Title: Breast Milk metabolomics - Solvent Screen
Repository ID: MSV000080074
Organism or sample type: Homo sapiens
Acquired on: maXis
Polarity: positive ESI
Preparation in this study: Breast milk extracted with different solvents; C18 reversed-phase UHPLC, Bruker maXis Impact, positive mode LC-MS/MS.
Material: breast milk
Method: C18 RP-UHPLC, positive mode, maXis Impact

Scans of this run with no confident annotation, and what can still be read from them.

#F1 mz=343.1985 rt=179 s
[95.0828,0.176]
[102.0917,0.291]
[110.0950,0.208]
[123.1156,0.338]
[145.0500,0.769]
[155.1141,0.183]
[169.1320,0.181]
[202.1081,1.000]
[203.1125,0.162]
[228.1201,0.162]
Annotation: Unknown.

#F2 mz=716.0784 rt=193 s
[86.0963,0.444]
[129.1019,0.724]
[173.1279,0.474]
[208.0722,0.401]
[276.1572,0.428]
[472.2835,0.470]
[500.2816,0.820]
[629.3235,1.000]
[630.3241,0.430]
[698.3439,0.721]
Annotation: Small ions: 86.0963 C5H12N+.

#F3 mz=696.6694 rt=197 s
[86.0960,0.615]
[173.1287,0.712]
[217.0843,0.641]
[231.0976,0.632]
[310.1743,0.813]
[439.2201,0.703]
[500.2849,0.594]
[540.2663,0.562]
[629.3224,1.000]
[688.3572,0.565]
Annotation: Small ions: 86.0960 C5H12N+.

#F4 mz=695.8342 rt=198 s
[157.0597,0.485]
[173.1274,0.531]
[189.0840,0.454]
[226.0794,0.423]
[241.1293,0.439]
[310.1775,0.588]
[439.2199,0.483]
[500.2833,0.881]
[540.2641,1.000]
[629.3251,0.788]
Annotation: Not annotated.

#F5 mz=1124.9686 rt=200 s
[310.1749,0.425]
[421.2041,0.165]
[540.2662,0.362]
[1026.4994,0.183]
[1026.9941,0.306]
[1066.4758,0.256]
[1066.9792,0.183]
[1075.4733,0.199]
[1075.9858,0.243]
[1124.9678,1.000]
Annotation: Neutral losses: H3PO4 to 1026.9941.

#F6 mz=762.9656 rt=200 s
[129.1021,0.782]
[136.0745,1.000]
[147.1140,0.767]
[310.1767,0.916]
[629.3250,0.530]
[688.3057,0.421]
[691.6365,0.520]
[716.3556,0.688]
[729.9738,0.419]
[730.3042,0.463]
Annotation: No annotation.

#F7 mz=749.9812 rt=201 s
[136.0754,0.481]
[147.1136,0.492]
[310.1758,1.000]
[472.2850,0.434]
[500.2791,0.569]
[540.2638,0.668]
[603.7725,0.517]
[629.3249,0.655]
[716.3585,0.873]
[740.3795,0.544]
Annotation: Not annotated.

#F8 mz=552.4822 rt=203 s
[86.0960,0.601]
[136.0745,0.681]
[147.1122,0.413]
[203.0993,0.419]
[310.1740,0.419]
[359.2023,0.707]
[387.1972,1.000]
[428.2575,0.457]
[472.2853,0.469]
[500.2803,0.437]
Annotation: Small ions: 86.0960 C5H12N+.

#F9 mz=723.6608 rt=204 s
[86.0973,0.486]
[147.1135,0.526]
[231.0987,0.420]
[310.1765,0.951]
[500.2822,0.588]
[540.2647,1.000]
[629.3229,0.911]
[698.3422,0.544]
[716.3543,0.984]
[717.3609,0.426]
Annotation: Small ions: 86.0973 C5H12N+.

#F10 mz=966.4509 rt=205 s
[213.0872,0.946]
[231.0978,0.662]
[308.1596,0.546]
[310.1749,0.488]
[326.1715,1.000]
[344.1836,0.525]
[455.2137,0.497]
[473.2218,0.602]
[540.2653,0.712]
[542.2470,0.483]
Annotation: Not annotated.

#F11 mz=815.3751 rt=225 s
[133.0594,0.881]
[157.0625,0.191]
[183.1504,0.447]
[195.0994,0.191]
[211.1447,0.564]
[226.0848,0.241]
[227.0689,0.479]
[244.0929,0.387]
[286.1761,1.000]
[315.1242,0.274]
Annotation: Unassigned.

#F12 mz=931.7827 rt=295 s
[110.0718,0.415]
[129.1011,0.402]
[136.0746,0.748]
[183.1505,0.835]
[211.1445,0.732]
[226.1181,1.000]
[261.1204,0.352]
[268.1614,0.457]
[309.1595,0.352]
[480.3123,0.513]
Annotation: No annotation.

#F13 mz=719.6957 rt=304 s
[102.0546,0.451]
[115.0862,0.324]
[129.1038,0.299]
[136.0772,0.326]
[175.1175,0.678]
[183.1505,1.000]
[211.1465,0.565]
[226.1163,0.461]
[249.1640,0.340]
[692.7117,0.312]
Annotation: Small ions: 115.0862 C5H11N2O+, 102.0546 C4H8NO2+.

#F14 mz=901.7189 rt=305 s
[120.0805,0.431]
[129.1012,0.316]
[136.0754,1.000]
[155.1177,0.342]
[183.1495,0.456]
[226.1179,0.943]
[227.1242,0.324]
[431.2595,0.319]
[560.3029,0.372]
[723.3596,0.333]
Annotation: Unknown.

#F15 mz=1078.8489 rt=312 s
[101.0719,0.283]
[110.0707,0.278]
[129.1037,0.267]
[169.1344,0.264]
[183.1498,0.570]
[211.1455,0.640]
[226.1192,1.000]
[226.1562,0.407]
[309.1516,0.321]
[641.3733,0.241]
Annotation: Small ions: 129.1037 C6H13N2O+, 101.0719 C4H9N2O+.

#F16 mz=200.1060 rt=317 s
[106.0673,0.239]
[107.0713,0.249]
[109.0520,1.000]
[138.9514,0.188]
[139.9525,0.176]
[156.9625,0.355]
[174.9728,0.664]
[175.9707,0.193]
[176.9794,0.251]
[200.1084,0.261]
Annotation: Ion formula C13H14NO+; adduct and structure open. A better scan would help confirm this. Some main peaks are unassigned, so the spectrum may be mixed.

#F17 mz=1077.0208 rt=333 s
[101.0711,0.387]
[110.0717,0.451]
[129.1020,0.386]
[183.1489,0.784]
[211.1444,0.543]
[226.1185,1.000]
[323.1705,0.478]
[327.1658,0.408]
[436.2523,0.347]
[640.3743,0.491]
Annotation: Small ions: 101.0711 C4H9N2O+.

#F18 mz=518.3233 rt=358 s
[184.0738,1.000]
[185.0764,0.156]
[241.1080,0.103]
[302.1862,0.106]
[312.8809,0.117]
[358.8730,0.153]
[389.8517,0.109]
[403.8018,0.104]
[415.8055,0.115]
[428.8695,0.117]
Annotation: Ion formula probably C26H49NO7P+.

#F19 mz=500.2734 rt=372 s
[120.9653,0.446]
[164.0080,0.258] C2H8NNaO4P+
[195.0026,0.113] C3H9NaO6P+
[337.2735,1.000]
[338.2755,0.172]
[359.2526,0.116] C21H36NaO3+
[377.2646,0.076] C21H38NaO4+
[457.2311,0.421] C21H39NaO7P+
[473.1974,0.115]
[474.1992,0.072]
Annotation: Probably LPE 18:2, C23H44NO7P, as [M+Na]+.

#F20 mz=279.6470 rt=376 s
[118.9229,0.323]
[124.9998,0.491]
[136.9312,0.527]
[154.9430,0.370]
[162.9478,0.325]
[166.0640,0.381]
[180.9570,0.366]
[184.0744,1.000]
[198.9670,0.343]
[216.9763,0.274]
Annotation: No confident match or formula.

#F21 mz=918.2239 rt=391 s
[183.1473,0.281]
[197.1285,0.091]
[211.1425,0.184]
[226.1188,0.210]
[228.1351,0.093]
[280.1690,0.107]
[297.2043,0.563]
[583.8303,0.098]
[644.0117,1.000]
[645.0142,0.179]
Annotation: No confident match or formula.

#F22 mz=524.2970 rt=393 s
[83.0860,0.151] C6H11+
[95.0853,0.156] C7H11+
[107.0863,0.110] C8H11+
[135.1194,0.185]
[149.1358,0.134]
[167.9838,0.124]
[185.9890,0.112]
[339.2886,1.000] C21H39O3+
[340.2927,0.165]
[387.2864,0.366]
Annotation: A weak lead: LPS 18:1, C24H46NO9P, [M+H]+.

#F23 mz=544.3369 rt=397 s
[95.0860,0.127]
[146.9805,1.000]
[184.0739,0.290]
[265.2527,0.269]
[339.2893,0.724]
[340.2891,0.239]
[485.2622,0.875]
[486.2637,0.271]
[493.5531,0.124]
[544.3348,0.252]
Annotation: Ion formula probably C28H51NO7P+.

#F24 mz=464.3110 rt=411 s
[98.9859,0.135]
[155.0080,0.116]
[292.2989,1.000] C20H38N+
[293.3030,0.257]
[310.3085,0.419] C20H40NO+
[311.3085,0.123]
[327.1832,0.261]
[345.1849,0.105]
[391.2763,0.107]
[464.3104,0.177] precursor
Annotation: A weak lead: LPE O-18:2, C23H46NO6P, [M+H]+.

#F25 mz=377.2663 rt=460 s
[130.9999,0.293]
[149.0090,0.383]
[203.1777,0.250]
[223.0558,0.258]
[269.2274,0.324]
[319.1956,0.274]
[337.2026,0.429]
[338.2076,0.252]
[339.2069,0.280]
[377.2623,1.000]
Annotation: Ion formula C21H38NaO4+; adduct and structure open. This ion alone may not settle the call. Some main peaks are unassigned, so the spectrum may be mixed.

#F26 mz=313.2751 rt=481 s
[81.0693,0.108] C6H9+
[95.0859,0.495] C7H11+
[96.0898,0.168]
[97.1030,0.136]
[103.0745,0.149] C5H11O2+
[109.1011,0.222] C8H13+
[187.1711,0.112]
[257.2473,0.311] C16H33O2+
[258.2514,0.153]
[313.2733,1.000] precursor
Annotation: Ion formula probably C19H37O3+.

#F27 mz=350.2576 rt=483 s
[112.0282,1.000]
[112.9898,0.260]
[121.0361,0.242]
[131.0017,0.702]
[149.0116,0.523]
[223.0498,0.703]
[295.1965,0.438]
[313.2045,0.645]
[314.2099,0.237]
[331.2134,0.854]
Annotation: Unassigned.

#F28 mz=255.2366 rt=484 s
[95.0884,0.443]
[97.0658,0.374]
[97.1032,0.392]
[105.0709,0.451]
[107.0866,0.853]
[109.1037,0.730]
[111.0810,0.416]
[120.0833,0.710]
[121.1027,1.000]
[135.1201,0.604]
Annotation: Unassigned.

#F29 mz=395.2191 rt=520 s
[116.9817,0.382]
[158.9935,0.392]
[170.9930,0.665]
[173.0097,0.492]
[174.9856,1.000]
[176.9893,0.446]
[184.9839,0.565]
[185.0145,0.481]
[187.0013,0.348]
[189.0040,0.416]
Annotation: Tentative formulas, best first: C17H35N2O6S+ (96% of fragment height).

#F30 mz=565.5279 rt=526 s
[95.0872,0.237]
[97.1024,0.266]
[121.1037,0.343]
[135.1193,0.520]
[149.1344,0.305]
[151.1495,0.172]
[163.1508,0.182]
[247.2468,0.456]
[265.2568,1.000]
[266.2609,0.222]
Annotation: Small ions: 151.1495 C11H19+, 97.1024 C7H13+.

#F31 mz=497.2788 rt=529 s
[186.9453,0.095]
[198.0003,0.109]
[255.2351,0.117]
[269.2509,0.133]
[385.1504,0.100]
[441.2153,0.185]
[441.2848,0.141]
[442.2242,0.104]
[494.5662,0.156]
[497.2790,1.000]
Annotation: Ion formula C28H43NaO4P+; adduct and structure open. This ion alone may not settle the call.

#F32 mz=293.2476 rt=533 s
[81.0710,0.600] C6H9+
[95.0847,1.000] C7H11+
[107.0856,0.354] C8H11+
[109.1002,0.471] C8H13+
[117.0704,0.254] C9H9+
[119.0854,0.356] C9H11+
[121.1010,0.322] C9H13+
[123.1165,0.270] C9H15+
[135.1167,0.249] C10H15+
[173.1333,0.253]
Annotation: A weak lead: FA 18:3 methyl ester, C19H32O2, [M+H]+.

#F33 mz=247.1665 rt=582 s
[83.0646,0.094]
[106.9390,0.080]
[107.0600,0.098] C6H7N2+
[118.0749,0.068]
[124.0853,1.000] C6H10N3+
[125.0912,0.172]
[148.0876,0.316] C8H10N3+
[149.0859,0.073]
[166.0898,0.076]
[174.1317,0.068]
Annotation: Ion formula probably C12H19N6+. A better scan would help confirm this.

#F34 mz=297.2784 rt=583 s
[93.0689,0.712] C7H9+
[95.0845,0.633] C7H11+
[97.0639,0.541] C6H9O+
[97.1001,0.531] C7H13+
[107.0854,1.000] C8H11+
[109.1017,0.533] C8H13+
[121.1011,0.758] C9H13+
[135.1160,0.614] C10H15+
[149.1305,0.502]
[265.2493,0.330]
Annotation: Ion C19H37O2+, likely [M+H]+ of C19H36O2; structure open. Class: Fatty Acyls.
